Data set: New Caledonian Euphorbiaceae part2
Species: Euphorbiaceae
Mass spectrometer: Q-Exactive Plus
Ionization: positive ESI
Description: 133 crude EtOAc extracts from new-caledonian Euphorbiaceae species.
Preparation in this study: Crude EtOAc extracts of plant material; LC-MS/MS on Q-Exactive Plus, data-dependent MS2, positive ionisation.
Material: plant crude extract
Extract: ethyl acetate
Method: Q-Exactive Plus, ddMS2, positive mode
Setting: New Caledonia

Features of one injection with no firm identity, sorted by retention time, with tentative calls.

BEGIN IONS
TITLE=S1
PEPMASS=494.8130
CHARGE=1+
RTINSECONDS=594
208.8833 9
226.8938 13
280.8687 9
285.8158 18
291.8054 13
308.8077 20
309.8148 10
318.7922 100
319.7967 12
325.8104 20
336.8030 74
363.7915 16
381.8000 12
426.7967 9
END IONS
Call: Reads as inorganic or metal-containing ion. Estimated probability 0.80.

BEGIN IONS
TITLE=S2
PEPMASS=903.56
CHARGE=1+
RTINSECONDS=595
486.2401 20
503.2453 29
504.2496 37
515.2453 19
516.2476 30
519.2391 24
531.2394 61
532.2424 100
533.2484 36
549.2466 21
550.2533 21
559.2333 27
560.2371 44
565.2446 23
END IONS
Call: Not annotated.

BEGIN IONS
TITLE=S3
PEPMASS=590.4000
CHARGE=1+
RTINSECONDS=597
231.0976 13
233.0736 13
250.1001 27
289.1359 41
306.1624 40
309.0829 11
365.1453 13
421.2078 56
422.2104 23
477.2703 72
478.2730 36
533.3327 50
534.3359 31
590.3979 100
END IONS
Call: Ion formula C33H57N4OS2+; adduct and structure open. What was isolated is the M+1 isotope of that ion.
